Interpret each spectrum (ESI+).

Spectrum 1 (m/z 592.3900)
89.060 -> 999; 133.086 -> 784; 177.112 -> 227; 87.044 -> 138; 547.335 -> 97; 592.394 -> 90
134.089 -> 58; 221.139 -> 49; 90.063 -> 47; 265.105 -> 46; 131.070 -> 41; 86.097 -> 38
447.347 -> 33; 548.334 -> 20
Likely formula C26H54O13 ([M+NH4]+, ion C26H58NO13+). Likely class: Organooxygen compounds. It comes off at 266 s.
Peaks: m/z 592.394 precursor; m/z 547.335 C24H51O13+ (loss of C2H7N); m/z 221.139 C10H21O5+; m/z 177.112 C8H17O4+; m/z 133.086 C6H13O3+; m/z 131.070 C6H11O3+; m/z 89.060 C4H9O2+; m/z 87.044 C4H7O2+
Ranked candidates for C26H54O13 [M+NH4]+: CCOCCOCCOCCOCCOCCOCCOCCOCCOCCOCCOCCOCCO 0.43; OCCOCCOCCOCCOCCOCCCCOCCOCCOCCOCCOCCOCCO 0.05; other 0.52

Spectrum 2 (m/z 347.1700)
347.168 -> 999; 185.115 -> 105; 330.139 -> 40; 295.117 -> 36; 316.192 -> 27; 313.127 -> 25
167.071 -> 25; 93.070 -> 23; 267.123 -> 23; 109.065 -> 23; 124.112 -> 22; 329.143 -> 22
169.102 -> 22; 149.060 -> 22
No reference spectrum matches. No formula scored well. By mass alone: 169.102 C13H13+, 124.112 C8H14N+, 109.065 C7H9O+, 93.070 C7H9+. It comes off at 242 s.

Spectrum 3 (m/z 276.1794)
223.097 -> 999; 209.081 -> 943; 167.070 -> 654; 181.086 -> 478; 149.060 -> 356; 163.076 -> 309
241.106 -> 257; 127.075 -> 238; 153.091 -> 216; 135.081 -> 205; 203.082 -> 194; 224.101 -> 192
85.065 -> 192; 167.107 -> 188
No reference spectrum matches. No formula scored well. By mass alone: 85.065 C5H9O+. It comes off at 257 s.

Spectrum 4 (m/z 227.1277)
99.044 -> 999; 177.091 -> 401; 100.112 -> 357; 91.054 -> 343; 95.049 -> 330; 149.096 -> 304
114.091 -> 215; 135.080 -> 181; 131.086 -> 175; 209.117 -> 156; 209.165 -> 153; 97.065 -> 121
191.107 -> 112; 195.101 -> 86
Likely formula C12H18O4 ([M+H]+, ion C12H19O4+). It comes off at 255 s.
Peaks: m/z 209.117 C12H17O3+ (loss of H2O); m/z 195.101 C11H15O3+ (loss of CH4O); m/z 191.107 C12H15O2+ (loss of 2 H2O); m/z 177.091 C11H13O2+ (loss of CH6O2); m/z 149.096 C10H13O+ (loss of C2H6O3); m/z 135.080 C9H11O+ (loss of C3H8O3); m/z 131.086 C10H11+ (loss of C2H8O4); m/z 99.044 C5H7O2+; m/z 97.065 C6H9O+; m/z 95.049 C6H7O+; m/z 91.054 C7H7+

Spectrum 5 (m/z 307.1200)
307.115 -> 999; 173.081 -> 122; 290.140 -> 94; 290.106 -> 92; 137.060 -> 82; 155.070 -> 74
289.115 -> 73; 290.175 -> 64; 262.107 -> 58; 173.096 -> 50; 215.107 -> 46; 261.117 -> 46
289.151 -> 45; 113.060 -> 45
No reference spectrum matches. No formula scored well. It comes off at 232 s.

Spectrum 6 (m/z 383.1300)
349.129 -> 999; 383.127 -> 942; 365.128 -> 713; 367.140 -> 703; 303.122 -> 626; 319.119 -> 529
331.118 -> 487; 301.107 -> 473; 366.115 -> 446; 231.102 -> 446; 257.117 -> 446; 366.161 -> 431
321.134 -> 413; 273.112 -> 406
Reads as calcium adduct ion (CaC16H27N2O4S+). It comes off at 231 s.

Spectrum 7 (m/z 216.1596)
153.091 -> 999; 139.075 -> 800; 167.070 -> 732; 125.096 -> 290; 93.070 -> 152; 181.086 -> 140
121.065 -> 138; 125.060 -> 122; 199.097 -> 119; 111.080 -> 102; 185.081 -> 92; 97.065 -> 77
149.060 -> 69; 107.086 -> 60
Likely formula C11H18O3 ([M+NH4]+, ion C11H22NO3+). It comes off at 252 s.
Peaks: m/z 153.091 C9H13O2+ (loss of C2H9NO); m/z 139.075 C8H11O2+ (loss of C3H11NO); m/z 125.096 C8H13O+ (loss of C3H9NO2); m/z 121.065 C8H9O+ (loss of C3H13NO2); m/z 111.080 C7H11O+; m/z 107.086 C8H11+; m/z 97.065 C6H9O+; m/z 93.070 C7H9+

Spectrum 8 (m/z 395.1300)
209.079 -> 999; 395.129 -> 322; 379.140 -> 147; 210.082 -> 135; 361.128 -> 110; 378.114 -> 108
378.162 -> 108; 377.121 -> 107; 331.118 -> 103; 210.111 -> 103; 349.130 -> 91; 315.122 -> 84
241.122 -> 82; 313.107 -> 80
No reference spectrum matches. No formula scored well. Precursor loses H2O to 377.121. It comes off at 236 s.

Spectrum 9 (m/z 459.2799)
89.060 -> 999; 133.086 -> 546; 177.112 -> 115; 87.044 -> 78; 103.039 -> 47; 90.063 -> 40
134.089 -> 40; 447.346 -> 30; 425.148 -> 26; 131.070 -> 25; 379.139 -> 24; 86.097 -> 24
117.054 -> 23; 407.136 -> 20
Likely decaethylene glycol, OCCOCCOCCOCCOCCOCCOCCOCCOCCOCCO (C20H42O11, [M+H]+). It comes off at 243 s.
Peaks: m/z 177.112 C8H17O4+; m/z 133.086 C6H13O3+; m/z 103.039 C4H7O3+; m/z 89.060 C4H9O2+; m/z 87.044 C4H7O2+
Ranked candidates for C20H42O11 [M+H]+: decaethylene glycol, OCCOCCOCCOCCOCCOCCOCCOCCOCCOCCO 0.89; other 0.11

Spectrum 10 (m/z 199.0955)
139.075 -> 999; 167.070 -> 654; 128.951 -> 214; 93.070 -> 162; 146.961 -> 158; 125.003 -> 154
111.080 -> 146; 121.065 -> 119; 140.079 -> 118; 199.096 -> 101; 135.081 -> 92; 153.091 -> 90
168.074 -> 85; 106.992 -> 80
Likely formula C10H14O4 ([M+H]+, ion C10H15O4+). It comes off at 256 s.
Peaks: m/z 199.096 precursor; m/z 167.070 C9H11O3+ (loss of CH4O); m/z 153.091 C9H13O2+ (loss of CH2O2); m/z 139.075 C8H11O2+ (loss of C2H4O2); m/z 135.081 C9H11O+ (loss of CH2O2 + H2O); m/z 121.065 C8H9O+ (loss of C2H6O3); m/z 111.080 C7H11O+ (loss of C3H4O3); m/z 93.070 C7H9+

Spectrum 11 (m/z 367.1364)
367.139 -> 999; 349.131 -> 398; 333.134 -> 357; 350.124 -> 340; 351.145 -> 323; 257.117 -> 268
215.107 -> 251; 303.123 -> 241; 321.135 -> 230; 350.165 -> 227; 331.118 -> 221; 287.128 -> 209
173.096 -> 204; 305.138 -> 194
Ion formula probably C18H23O8+. This scan alone may not settle the call. It comes off at 256 s.
Peaks: m/z 367.139 precursor; m/z 331.118 C18H19O6+ (loss of 2 H2O); m/z 321.135 C17H21O6+ (loss of CH2O2); m/z 305.138 C17H21O5+ (loss of CH2O3); m/z 303.123 C17H19O5+ (loss of CH2O2 + H2O); m/z 287.128 C17H19O4+ (loss of CH4O4); m/z 257.117 C16H17O3+; m/z 215.107 C14H15O2+; m/z 173.096 C12H13O+

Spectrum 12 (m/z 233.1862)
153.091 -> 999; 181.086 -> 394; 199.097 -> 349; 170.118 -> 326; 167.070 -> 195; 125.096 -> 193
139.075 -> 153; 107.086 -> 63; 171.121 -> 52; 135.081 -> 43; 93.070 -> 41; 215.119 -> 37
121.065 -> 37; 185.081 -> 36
Ion formula C11H25N2O3+; adduct and structure open. This ion alone may not settle the call. Much of the strong signal is not assigned to this ion. It comes off at 247 s.

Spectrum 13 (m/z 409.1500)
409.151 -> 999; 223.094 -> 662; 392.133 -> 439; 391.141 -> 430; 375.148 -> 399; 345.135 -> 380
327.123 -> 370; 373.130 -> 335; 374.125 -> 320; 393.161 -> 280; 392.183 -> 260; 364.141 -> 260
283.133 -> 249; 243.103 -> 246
Likely formula C20H24O9 ([M+H]+, ion C20H25O9+). This scan alone may not settle the call. It comes off at 241 s.
Peaks: m/z 409.151 precursor; m/z 391.141 C20H23O8+ (loss of H2O); m/z 373.130 C20H21O7+ (loss of 2 H2O); m/z 345.135 C19H21O6+ (loss of CH2O2 + H2O); m/z 327.123 C19H19O5+ (loss of CH6O4); m/z 283.133 C18H19O3+; m/z 243.103 C15H15O3+

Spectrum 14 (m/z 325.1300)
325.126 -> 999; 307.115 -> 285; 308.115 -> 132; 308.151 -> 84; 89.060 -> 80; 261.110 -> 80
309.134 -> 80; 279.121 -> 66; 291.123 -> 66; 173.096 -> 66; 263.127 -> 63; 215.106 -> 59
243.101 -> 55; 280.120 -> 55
Reads as calcium adduct ion (CaC13H26O5Na+). It comes off at 260 s.

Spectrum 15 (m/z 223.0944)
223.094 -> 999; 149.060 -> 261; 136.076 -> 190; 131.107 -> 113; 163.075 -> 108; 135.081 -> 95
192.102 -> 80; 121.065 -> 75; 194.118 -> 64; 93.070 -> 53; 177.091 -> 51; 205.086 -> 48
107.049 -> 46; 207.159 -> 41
Likely formula C10H16O4 ([M+Na]+, ion C10H16NaO4+). It comes off at 260 s.
Peaks: m/z 223.094 precursor; m/z 163.075 C10H11O2+ (loss of H5NaO2); m/z 149.060 C9H9O2+ (loss of CH7NaO2); m/z 135.081 C9H11O+ (loss of CH5NaO3); m/z 131.107 C7H15O2+ (loss of C3HNaO2); m/z 121.065 C8H9O+; m/z 107.049 C7H7O+; m/z 93.070 C7H9+

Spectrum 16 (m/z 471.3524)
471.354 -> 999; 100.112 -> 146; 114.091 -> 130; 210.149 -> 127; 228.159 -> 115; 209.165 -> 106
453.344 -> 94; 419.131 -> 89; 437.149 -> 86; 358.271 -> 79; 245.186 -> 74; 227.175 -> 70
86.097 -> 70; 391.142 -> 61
Likely formula C24H46N4O5 ([M+H]+, ion C24H47N4O5+). It comes off at 238 s.
Peaks: m/z 471.354 precursor; m/z 453.344 C24H45N4O4+ (loss of H2O); m/z 358.271 C18H36N3O4+; m/z 245.186 C12H25N2O3+; m/z 228.159 C12H22NO3+; m/z 227.175 C12H23N2O2+; m/z 210.149 C12H20NO2+; m/z 209.165 C12H21N2O+; m/z 114.091 C6H12NO+; m/z 100.112 C6H14N+; m/z 86.097 C5H12N+

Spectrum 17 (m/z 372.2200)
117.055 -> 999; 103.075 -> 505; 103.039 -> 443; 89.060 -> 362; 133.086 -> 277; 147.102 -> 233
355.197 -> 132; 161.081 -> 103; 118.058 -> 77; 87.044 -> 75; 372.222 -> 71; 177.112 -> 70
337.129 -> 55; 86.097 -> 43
Ion formula C15H34NO9+; adduct and structure open. It comes off at 244 s.
Peaks: m/z 372.222 precursor; m/z 355.197 C15H31O9+ (loss of NH3); m/z 177.112 C8H17O4+; m/z 161.081 C7H13O4+; m/z 147.102 C7H15O3+; m/z 133.086 C6H13O3+; m/z 117.055 C5H9O3+; m/z 103.075 C5H11O2+; m/z 103.039 C4H7O3+; m/z 89.060 C4H9O2+; m/z 87.044 C4H7O2+

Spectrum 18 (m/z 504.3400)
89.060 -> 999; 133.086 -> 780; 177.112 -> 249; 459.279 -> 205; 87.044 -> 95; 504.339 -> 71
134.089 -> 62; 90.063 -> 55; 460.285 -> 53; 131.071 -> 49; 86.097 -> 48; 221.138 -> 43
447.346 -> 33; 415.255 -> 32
Tentatively CCOCCOCCOCCOCCOCCOCCOCCOCCOCCOCCO (C22H46O11, [M+NH4]+). It comes off at 242 s.
Peaks: m/z 504.339 precursor; m/z 459.279 C20H43O11+ (loss of C2H7N); m/z 221.138 C10H21O5+; m/z 177.112 C8H17O4+; m/z 133.086 C6H13O3+; m/z 131.071 C6H11O3+; m/z 89.060 C4H9O2+; m/z 87.044 C4H7O2+
Ranked candidates for C22H46O11 [M+NH4]+: CCOCCOCCOCCOCCOCCOCCOCCOCCOCCOCCO 0.63; OCCOCCOCCOCCOCCCCOCCOCCOCCOCCOCCO 0.03; other 0.34

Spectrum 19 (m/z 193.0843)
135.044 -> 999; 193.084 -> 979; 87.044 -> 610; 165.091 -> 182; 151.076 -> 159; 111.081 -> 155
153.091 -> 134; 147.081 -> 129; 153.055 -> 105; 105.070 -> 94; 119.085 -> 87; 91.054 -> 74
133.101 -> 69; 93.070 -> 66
Ion formula probably C9H14NaO3+. This ion alone may not settle the call. It comes off at 252 s.

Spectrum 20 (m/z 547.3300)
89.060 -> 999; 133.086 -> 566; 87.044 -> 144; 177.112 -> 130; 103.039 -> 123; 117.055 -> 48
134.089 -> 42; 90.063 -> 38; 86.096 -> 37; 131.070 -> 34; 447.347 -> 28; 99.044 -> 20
Likely dodecaethylene glycol, OCCOCCOCCOCCOCCOCCOCCOCCOCCOCCOCCOCCO (C24H50O13, [M+H]+). It comes off at 266 s.
Peaks: m/z 177.112 C8H17O4+; m/z 133.086 C6H13O3+; m/z 117.055 C5H9O3+; m/z 103.039 C4H7O3+; m/z 89.060 C4H9O2+; m/z 87.044 C4H7O2+
Ranked candidates for C24H50O13 [M+H]+: dodecaethylene glycol, OCCOCCOCCOCCOCCOCCOCCOCCOCCOCCOCCOCCO 0.82; other 0.18

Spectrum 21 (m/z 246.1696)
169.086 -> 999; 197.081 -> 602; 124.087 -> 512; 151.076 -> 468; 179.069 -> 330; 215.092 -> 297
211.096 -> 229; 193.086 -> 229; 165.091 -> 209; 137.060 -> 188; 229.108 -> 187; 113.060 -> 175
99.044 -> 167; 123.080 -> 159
Ion formula probably C12H24NO4+. It comes off at 240 s.

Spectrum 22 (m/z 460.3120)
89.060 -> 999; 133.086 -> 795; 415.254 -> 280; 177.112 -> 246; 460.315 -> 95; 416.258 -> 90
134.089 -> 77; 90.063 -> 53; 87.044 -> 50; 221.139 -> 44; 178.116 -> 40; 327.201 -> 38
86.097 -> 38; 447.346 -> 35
Tentatively PEG-10EO, CCOCCOCCOCCOCCOCCOCCOCCOCCOCCO (C20H42O10, [M+NH4]+). It comes off at 229 s.
Peaks: m/z 460.315 precursor; m/z 415.254 C18H39O10+ (loss of C2H7N); m/z 221.139 C10H21O5+; m/z 177.112 C8H17O4+; m/z 133.086 C6H13O3+; m/z 89.060 C4H9O2+; m/z 87.044 C4H7O2+
Ranked candidates for C20H42O10 [M+NH4]+: PEG-10EO, CCOCCOCCOCCOCCOCCOCCOCCOCCOCCO 0.54; other 0.46

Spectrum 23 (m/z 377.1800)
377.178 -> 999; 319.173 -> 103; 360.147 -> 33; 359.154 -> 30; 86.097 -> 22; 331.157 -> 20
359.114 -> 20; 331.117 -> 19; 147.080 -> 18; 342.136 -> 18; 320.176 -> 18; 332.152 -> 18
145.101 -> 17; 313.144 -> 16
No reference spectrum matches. No formula scored well. By mass alone: 145.101 C11H13+, 86.097 C5H12N+. It comes off at 246 s.

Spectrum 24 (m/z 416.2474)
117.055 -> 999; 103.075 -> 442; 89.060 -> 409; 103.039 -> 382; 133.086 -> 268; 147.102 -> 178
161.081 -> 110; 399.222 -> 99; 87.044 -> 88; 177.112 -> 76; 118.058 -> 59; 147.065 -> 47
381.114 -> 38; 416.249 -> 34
Tentatively COC(=O)COCCOCCOCCOCCOCCOCCOCCO or a related isomer (C17H34O10, [M+NH4]+). It comes off at 260 s.
Peaks: m/z 416.249 precursor; m/z 399.222 C17H35O10+ (loss of NH3); m/z 177.112 C8H17O4+; m/z 161.081 C7H13O4+; m/z 147.102 C7H15O3+; m/z 147.065 C6H11O4+; m/z 133.086 C6H13O3+; m/z 117.055 C5H9O3+; m/z 103.075 C5H11O2+; m/z 103.039 C4H7O3+; m/z 89.060 C4H9O2+; m/z 87.044 C4H7O2+
Ranked candidates for C17H34O10 [M+NH4]+: COC(=O)COCCOCCOCCOCCOCCOCCOCCO 0.34; other 0.66

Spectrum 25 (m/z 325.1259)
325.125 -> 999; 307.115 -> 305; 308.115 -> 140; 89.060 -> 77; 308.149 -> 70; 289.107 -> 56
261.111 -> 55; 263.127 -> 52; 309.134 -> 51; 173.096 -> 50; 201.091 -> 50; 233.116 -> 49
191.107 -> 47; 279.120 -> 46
Reads as calcium adduct ion (CaC13H23N3O4+). It comes off at 254 s.

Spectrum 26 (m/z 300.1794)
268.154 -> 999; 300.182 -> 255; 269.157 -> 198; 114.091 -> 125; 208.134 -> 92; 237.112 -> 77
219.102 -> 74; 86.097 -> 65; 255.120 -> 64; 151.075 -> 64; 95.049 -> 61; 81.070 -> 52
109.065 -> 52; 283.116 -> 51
Ion formula probably C15H26NO5+. This scan alone may not settle the call. It comes off at 260 s.
Peaks: m/z 300.182 precursor; m/z 268.154 C14H22NO4+ (loss of CH4O); m/z 237.112 C13H17O4+ (loss of C2H9NO); m/z 219.102 C13H15O3+ (loss of C2H11NO2); m/z 208.134 C12H18NO2+ (loss of C3H8O3); m/z 151.075 C9H11O2+; m/z 114.091 C6H12NO+; m/z 109.065 C7H9O+; m/z 95.049 C6H7O+; m/z 86.097 C5H12N+; m/z 81.070 C6H9+

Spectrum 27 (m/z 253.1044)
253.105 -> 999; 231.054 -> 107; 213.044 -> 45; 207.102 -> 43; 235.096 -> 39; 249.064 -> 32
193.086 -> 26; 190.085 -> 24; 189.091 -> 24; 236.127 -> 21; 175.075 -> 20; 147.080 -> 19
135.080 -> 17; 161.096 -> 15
Ion formula C11H18NaO5+; adduct and structure open. This ion alone may not settle the call. It comes off at 256 s.

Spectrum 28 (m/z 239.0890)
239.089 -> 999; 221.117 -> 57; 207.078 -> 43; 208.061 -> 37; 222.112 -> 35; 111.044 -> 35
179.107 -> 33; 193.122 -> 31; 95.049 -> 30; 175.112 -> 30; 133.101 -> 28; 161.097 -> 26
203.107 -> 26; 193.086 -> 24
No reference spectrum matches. No formula scored well. It comes off at 263 s.

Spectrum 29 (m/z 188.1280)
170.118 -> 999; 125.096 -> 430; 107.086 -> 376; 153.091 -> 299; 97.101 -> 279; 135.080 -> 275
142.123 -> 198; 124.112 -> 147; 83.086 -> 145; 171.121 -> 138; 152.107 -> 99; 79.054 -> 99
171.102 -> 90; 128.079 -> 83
Tentatively 9-amino-9-oxononanoic acid, NC(=O)CCCCCCCC(=O)O (C9H17NO3, [M+H]+). Likely class: Fatty Acyls. It comes off at 247 s.
Peaks: m/z 171.102 C9H15O3+ (loss of NH3); m/z 170.118 C9H16NO2+ (loss of H2O); m/z 153.091 C9H13O2+ (loss of H2O + NH3); m/z 152.107 C9H14NO+ (loss of 2 H2O); m/z 142.123 C8H16NO+ (loss of CH2O2); m/z 135.080 C9H11O+ (loss of 2 H2O + NH3); m/z 125.096 C8H13O+ (loss of CH5NO2); m/z 124.112 C8H14N+ (loss of CH2O2 + H2O); m/z 107.086 C8H11+ (loss of CH7NO3); m/z 97.101 C7H13+ (loss of C2H5NO3); m/z 83.086 C6H11+; m/z 79.054 C6H7+
Ranked candidates for C9H17NO3 [M+H]+: 9-amino-9-oxononanoic acid, NC(=O)CCCCCCCC(=O)O 0.51; 8-amino-7-oxononanoic acid, CC(N)C(=O)CCCCCC(=O)O 0.07; 8-amino-2-methyl-8-oxooctanoic acid, CC(CCCCCC(N)=O)C(=O)O 0.05; other 0.37

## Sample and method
Source given for the study: environmental samples
Mass spectrometer: Q Exactive
Preparation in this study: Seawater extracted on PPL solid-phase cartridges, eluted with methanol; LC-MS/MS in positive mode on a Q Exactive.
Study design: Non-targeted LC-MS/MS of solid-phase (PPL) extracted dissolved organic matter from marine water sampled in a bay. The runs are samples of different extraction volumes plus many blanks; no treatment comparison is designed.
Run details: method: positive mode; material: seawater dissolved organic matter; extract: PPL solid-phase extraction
Title: Marine DOM Hawaii K-Bay Survey
MassIVE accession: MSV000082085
